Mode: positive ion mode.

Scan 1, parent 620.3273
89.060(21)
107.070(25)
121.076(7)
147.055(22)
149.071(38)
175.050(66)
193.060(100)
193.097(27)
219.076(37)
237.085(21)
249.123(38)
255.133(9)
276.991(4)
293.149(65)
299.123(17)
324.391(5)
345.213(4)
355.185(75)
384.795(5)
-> Low-mass fragments fit 121.076 C7H9N2+, 107.070 C4H11O3+, 89.060 C4H9O2+. Commonly read as 89.060 (polyethylene glycol unit), though other structures fit. Retention time: 6.8 min.

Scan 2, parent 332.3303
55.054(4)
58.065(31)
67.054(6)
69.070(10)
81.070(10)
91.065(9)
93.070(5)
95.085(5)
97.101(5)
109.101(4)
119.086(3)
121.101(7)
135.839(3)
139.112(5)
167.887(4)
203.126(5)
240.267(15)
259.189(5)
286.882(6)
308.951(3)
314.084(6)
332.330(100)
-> [M]+ of C23H42N; probably Benzyl-dimethyl-tetradecylammonium, CCCCCCCCCCCCCC[N+](C)(C)Cc1ccccc1 or a near isomer. Class: Benzene and substituted derivatives. Confidence 0.84. Retention time: 6.7 min.
Candidates for C23H42N [M]+, with the chance of each: 0.84 Benzyl-dimethyl-tetradecylammonium, CCCCCCCCCCCCCC[N+](C)(C)Cc1ccccc1; 0.16 not listed
Assigned peaks: 55.054 = C4H7+; 58.065 = C3H8N+; 67.054 = C5H7+; 69.070 = C5H9+; 81.070 = C6H9+; 93.070 = C7H9+; 95.085 = C7H11+; 97.101 = C7H13+; 109.101 = C8H13+; 119.086 = C9H11+; 121.101 = C9H13+; 240.267 = C16H34N+ (C7H8 lost); 332.330 = C23H42N+ (precursor)

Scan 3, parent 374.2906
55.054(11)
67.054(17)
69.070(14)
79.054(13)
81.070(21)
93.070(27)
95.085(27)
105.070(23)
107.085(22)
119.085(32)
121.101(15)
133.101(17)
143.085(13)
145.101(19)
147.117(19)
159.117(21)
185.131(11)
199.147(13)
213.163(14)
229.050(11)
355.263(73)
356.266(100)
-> Best ion formula, uncertain: C20H40NO5+. Another ion of the same compound would help confirm this. Confidence 0.74. Retention time: 5.9 min.
Assigned peaks: 55.054 = C4H7+; 67.054 = C5H7+; 69.070 = C5H9+; 79.054 = C6H7+; 81.070 = C6H9+; 93.070 = C7H9+; 95.085 = C7H11+; 105.070 = C8H9+; 107.085 = C8H11+; 119.085 = C9H11+; 121.101 = C9H13+; 133.101 = C10H13+; 143.085 = C11H11+; 145.101 = C11H13+; 147.117 = C11H15+; 159.117 = C12H15+; 185.131 = C14H17+; 199.147 = C15H19+

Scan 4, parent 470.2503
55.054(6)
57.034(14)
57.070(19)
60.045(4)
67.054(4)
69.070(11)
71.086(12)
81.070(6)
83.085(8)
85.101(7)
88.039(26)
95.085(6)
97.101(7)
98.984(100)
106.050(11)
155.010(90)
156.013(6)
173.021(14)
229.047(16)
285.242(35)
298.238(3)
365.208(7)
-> Tentatively the lipid LPS 14:0 (C20H40NO9P, [M+H]+). Confidence 0.87. Retention time: 6.7 min.
Assigned peaks: 55.054 = C4H7+; 57.034 = C3H5O+; 57.070 = C4H9+; 60.045 = C2H6NO+; 69.070 = C5H9+; 71.086 = C5H11+; 81.070 = C6H9+; 83.085 = C6H11+; 85.101 = C6H13+; 88.039 = C3H6NO2+; 95.085 = C7H11+; 97.101 = C7H13+; 98.984 = H4O4P+; 106.050 = C3H8NO3+; 155.010 = C3H8O5P+; 173.021 = C3H10O6P+; 229.047 = C6H14O7P+; 285.242 = C17H33O3+; 365.208 = C17H34O6P+

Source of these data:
Source: Mus musculus
Acquired on: Q Exactive
Study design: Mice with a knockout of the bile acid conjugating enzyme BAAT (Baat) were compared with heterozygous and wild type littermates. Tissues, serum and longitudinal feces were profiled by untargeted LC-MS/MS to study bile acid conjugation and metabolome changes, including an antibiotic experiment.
Material: feces
Extract: 70% methanol
Genotype: heterozygous Baat knockout
Data set: BAAT knockout mouse metabolome
